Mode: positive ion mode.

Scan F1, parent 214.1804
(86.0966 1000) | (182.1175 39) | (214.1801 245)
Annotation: Likely formula C12H23NO2 ([M+H]+, ion C12H24NO2+). (p = 0.89). RT 2.0 min.
Fragment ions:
  m/z 214.1801 C12H24NO2+ (precursor)
  m/z 86.0966 C5H12N+

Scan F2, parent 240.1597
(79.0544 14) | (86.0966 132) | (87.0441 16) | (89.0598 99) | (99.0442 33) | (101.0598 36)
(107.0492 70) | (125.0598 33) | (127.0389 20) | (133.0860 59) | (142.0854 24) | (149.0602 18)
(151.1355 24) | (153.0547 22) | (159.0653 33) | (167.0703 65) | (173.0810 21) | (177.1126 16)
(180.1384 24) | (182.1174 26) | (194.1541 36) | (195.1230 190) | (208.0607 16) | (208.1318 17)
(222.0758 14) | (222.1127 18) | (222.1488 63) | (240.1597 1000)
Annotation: Likely formula C13H21NO3 ([M+H]+, ion C13H22NO3+). (p = 0.71). RT 2.0 min.
Fragment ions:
  m/z 240.1597 C13H22NO3+ (precursor)
  m/z 222.1488 C13H20NO2+ (loss of H2O)
  m/z 194.1541 C12H20NO+ (loss of CH2O2)
  m/z 182.1174 C10H16NO2+ (loss of C3H6O)
  m/z 180.1384 C11H18NO+ (loss of C2H4O2)
  m/z 167.0703 C9H11O3+ (loss of C4H11N)
  m/z 153.0547 C8H9O3+ (loss of C5H13N)
  m/z 142.0854 C7H12NO2+ (loss of C6H10O)
  m/z 127.0389 C6H7O3+
  m/z 107.0492 C7H7O+
  m/z 101.0598 C5H9O2+
  m/z 99.0442 C5H7O2+
  m/z 87.0441 C4H7O2+
  m/z 86.0966 C5H12N+
  m/z 79.0544 C6H7+

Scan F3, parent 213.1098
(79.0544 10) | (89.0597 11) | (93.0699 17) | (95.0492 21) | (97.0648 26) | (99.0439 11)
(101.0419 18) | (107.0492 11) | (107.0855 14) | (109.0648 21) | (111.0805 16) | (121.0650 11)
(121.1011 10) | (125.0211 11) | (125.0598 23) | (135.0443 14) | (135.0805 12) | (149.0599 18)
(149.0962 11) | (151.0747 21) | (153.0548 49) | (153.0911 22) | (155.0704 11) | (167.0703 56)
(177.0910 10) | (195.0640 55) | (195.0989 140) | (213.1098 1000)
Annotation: Mass differences fit H2O to 195.0989. By mass alone: 167.0703 C9H11O3+, 155.0704 C8H11O3+, 153.0548 C8H9O3+, 89.0597 C4H9O2+. RT 2.0 min.

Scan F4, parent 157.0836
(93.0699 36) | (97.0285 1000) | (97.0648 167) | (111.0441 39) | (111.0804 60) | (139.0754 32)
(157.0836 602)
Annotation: Best ion formula, uncertain: C6H14NaO3+. This ion alone may not settle the call. RT 2.0 min.

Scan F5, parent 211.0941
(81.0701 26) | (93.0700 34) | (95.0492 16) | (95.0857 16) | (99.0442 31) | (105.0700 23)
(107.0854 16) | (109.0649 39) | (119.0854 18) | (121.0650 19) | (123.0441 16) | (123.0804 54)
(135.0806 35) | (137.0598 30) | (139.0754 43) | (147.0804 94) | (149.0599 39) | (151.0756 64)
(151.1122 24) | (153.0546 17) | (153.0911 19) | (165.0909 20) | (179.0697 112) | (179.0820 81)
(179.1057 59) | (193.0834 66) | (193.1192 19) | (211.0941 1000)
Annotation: Best ion formula, uncertain: C9H16NaO4+. A better scan would help confirm this. (p = 0.85). RT 2.0 min.
Fragment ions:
  m/z 211.0941 C9H16NaO4+ (precursor)
  m/z 193.0834 C9H14NaO3+ (loss of H2O)
  m/z 153.0911 C9H13O2+ (loss of H3NaO2)
  m/z 151.0756 C9H11O2+ (loss of H5NaO2)
  m/z 139.0754 C8H11O2+ (loss of CH5NaO2)
  m/z 137.0598 C8H9O2+ (loss of CH7NaO2)
  m/z 123.0441 C7H7O2+ (loss of C2H9NaO2)
  m/z 119.0854 C9H11+ (loss of H5NaO4)
  m/z 109.0649 C7H9O+
  m/z 107.0854 C8H11+
  m/z 105.0700 C8H9+
  m/z 99.0442 C5H7O2+
  m/z 95.0857 C7H11+
  m/z 95.0492 C6H7O+
  m/z 93.0700 C7H9+
  m/z 81.0701 C6H9+

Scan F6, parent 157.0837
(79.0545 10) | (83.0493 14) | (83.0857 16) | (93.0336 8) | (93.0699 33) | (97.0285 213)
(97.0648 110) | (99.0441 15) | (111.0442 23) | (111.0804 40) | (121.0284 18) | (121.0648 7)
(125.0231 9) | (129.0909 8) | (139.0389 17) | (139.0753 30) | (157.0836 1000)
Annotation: Best ion formula, uncertain: C6H14NaO3+. This ion alone may not settle the call. RT 2.1 min.

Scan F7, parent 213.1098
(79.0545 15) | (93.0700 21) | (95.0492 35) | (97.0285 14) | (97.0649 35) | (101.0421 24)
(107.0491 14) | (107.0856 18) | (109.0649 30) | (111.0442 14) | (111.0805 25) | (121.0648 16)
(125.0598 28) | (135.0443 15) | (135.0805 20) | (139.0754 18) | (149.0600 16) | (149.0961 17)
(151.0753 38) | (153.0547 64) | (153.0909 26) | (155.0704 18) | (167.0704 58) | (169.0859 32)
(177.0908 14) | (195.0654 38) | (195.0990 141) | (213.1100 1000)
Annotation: Mass differences fit H2O to 195.0990. By mass alone: 169.0859 C9H13O3+, 167.0704 C9H11O3+, 155.0704 C8H11O3+, 153.0547 C8H9O3+, 139.0754 C8H11O2+. RT 2.1 min.

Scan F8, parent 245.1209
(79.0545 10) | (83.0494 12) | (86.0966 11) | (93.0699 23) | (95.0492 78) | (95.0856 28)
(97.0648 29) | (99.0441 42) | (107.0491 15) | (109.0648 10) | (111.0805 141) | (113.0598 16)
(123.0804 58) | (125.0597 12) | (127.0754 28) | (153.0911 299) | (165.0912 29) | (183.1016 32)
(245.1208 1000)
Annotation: Candidate ion formulas, none certain: C12H21O3S+ 0.87. Assuming C12H21O3S+: fragment formulas: 183.1016 C10H15O3+, 153.0911 C9H13O2+, 127.0754 C7H11O2+, 113.0598 C6H9O2+, 111.0805 C7H11O+, 107.0491 C7H7O+, 99.0441 C5H7O2+, 97.0648 C6H9O+, 95.0856 C7H11+, 95.0492 C6H7O+, 93.0699 C7H9+, 83.0494 C5H7O+. RT 2.1 min.

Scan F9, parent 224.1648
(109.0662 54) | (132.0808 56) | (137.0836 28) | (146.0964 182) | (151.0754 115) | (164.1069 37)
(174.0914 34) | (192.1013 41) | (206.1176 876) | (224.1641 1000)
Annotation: Best ion formula, uncertain: C13H22NO2+. RT 2.1 min.

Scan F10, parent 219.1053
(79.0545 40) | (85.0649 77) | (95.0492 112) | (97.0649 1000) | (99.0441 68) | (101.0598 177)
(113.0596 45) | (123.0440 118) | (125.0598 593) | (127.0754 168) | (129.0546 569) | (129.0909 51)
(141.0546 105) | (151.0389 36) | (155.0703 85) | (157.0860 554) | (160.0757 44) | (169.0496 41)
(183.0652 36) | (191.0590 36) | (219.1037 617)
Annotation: Best ion formula, uncertain: C10H19O3S+. (p = 0.88). RT 2.1 min.
Fragment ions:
  m/z 219.1037 C10H19O3S+ (precursor)
  m/z 157.0860 C8H13O3+ (loss of C2H6S)
  m/z 155.0703 C8H11O3+ (loss of C2H8S)
  m/z 141.0546 C7H9O3+ (loss of C3H10S)
  m/z 129.0909 C7H13O2+ (loss of C3H6OS)
  m/z 129.0546 C6H9O3+ (loss of C4H10S)
  m/z 127.0754 C7H11O2+ (loss of C3H8OS)
  m/z 123.0440 C7H7O2+ (loss of C3H12OS)
  m/z 113.0596 C6H9O2+
  m/z 101.0598 C5H9O2+
  m/z 99.0441 C5H7O2+
  m/z 97.0649 C6H9O+
  m/z 95.0492 C6H7O+
  m/z 85.0649 C5H9O+

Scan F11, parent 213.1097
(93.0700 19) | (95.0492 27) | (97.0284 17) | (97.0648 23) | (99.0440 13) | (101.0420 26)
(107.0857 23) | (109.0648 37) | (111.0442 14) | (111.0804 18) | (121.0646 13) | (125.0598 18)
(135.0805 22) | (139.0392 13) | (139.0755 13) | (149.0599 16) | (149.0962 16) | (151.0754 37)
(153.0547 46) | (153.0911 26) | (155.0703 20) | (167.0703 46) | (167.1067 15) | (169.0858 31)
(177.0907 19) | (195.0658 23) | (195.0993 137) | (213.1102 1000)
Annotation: Best ion formula, uncertain: C7H13N6O2+. This spectrum alone may not be enough to confirm it. RT 2.2 min.

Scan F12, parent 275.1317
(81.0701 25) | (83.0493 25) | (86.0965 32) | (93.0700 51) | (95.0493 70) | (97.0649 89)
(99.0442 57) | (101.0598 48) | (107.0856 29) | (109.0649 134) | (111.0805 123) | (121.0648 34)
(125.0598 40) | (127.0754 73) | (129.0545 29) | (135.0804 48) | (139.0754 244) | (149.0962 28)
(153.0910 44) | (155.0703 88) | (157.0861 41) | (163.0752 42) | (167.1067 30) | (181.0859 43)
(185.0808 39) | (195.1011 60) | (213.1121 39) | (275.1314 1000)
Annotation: By mass alone: 167.1067 C10H15O2+, 157.0861 C8H13O3+, 155.0703 C8H11O3+, 153.0910 C9H13O2+, 139.0754 C8H11O2+, 129.0545 C6H9O3+, 127.0754 C7H11O2+, 111.0805 C7H11O+, 109.0649 C7H9O+, 107.0856 C8H11+, 101.0598 C5H9O2+, 99.0442 C5H7O2+, 97.0649 C6H9O+, 95.0493 C6H7O+, 93.0700 C7H9+, 83.0493 C5H7O+, 81.0701 C6H9+. RT 2.2 min.

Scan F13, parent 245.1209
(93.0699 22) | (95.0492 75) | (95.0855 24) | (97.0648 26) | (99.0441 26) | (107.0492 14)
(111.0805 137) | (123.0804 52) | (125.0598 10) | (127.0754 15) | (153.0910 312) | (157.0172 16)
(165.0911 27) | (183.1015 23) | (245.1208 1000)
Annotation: Candidate ion formulas, none certain: C12H21O3S+ 0.74. Assuming C12H21O3S+: assigned ions: 183.1015 C10H15O3+, 153.0910 C9H13O2+, 127.0754 C7H11O2+, 111.0805 C7H11O+, 107.0492 C7H7O+, 99.0441 C5H7O2+, 97.0648 C6H9O+, 95.0855 C7H11+, 95.0492 C6H7O+, 93.0699 C7H9+. RT 2.2 min.

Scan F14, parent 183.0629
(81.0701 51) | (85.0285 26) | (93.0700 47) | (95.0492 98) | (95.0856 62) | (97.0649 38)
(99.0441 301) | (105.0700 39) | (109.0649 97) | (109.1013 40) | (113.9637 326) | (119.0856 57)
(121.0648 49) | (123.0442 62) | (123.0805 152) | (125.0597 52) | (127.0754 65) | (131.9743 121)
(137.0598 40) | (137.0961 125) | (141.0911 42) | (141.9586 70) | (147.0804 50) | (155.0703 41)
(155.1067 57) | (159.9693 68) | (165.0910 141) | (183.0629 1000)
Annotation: By mass alone: 127.0754 C7H11O2+, 99.0441 C5H7O2+, 97.0649 C6H9O+, 85.0285 C4H5O2+, 81.0701 C6H9+. RT 2.2 min.

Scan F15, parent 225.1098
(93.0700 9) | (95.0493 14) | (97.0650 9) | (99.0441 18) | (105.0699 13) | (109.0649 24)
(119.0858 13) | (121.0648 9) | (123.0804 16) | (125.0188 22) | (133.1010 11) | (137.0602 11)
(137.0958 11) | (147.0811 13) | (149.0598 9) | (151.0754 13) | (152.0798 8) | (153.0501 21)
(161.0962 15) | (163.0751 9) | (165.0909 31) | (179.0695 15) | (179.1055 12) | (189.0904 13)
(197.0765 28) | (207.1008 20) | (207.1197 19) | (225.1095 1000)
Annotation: Likely formula C10H18O4 ([M+Na]+, ion C10H18NaO4+). A better scan would help confirm this. (p = 0.74). RT 2.3 min.
Fragment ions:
  m/z 225.1095 C10H18NaO4+ (precursor)
  m/z 151.0754 C9H11O2+ (loss of CH7NaO2)
  m/z 147.0811 C10H11O+ (loss of H7NaO3)
  m/z 137.0958 C9H13O+ (loss of CH5NaO3)
  m/z 137.0602 C8H9O2+ (loss of C2H9NaO2)
  m/z 119.0858 C9H11+
  m/z 109.0649 C7H9O+
  m/z 105.0699 C8H9+
  m/z 99.0441 C5H7O2+
  m/z 97.0650 C6H9O+
  m/z 95.0493 C6H7O+
  m/z 93.0700 C7H9+

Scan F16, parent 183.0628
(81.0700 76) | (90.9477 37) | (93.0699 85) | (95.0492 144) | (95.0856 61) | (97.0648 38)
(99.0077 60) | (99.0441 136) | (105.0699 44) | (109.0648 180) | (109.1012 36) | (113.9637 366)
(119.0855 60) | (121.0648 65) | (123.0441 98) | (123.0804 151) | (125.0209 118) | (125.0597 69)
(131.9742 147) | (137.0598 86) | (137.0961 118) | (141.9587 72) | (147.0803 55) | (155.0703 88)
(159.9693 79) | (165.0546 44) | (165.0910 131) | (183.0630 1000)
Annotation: By mass alone: 99.0441 C5H7O2+, 97.0648 C6H9O+, 81.0700 C6H9+. RT 2.3 min.

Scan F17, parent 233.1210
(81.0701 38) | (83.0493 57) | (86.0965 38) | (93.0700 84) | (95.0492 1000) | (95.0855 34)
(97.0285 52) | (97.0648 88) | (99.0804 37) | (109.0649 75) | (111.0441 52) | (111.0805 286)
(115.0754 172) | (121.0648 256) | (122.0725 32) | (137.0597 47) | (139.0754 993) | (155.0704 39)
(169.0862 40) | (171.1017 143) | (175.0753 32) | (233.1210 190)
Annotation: Candidate ion formulas, none certain: C11H21O3S+ 0.84. Assuming C11H21O3S+: fragments: 171.1017 C9H15O3+, 169.0862 C9H13O3+, 139.0754 C8H11O2+, 137.0597 C8H9O2+, 115.0754 C6H11O2+, 111.0805 C7H11O+, 111.0441 C6H7O2+, 109.0649 C7H9O+, 97.0648 C6H9O+, 97.0285 C5H5O2+, 95.0492 C6H7O+, 93.0700 C7H9+, 83.0493 C5H7O+. RT 2.3 min.

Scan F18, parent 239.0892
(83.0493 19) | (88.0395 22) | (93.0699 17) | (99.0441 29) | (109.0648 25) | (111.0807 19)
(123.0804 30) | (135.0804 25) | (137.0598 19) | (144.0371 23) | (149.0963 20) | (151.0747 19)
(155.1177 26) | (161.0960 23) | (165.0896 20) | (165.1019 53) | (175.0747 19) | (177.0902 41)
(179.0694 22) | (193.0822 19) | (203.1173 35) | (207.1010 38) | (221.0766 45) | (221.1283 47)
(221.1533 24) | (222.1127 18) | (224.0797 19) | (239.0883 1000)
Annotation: Ion formula C10H16NaO5+; adduct and structure open. A better scan would help confirm this. RT 2.3 min.

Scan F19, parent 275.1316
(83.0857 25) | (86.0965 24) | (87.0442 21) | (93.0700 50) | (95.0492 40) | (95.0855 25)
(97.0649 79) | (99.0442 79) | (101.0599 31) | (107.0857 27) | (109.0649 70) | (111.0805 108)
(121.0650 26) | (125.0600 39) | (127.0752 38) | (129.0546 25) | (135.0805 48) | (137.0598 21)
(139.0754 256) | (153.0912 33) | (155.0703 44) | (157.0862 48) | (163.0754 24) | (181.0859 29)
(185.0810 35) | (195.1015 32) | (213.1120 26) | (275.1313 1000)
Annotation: Candidate ion formulas, none certain: C13H23O4S+ 0.89. The first would be C13H22O4S as [M+H]+. Assuming C13H23O4S+: fragment formulas: 213.1120 C11H17O4+, 195.1015 C11H15O3+, 185.0810 C9H13O4+, 181.0859 C10H13O3+, 163.0754 C10H11O2+, 157.0862 C8H13O3+, 155.0703 C8H11O3+, 153.0912 C9H13O2+, 139.0754 C8H11O2+, 137.0598 C8H9O2+, 129.0546 C6H9O3+, 127.0752 C7H11O2+, 111.0805 C7H11O+, 109.0649 C7H9O+, 107.0857 C8H11+, 101.0599 C5H9O2+, 99.0442 C5H7O2+, 97.0649 C6H9O+, 95.0855 C7H11+, 95.0492 C6H7O+, 93.0700 C7H9+, 87.0442 C4H7O2+, 83.0857 C6H11+. RT 2.4 min.

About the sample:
Source given for the study: environmental samples
Acquired on: Q Exactive
Preparation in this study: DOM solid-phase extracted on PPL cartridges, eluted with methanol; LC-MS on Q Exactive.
Run details: setting: water depth 150 m; extract: PPL solid-phase extraction, methanol; material: seawater dissolved organic matter (PPL extract)
Title: DOM - Patagonia Fjord
MassIVE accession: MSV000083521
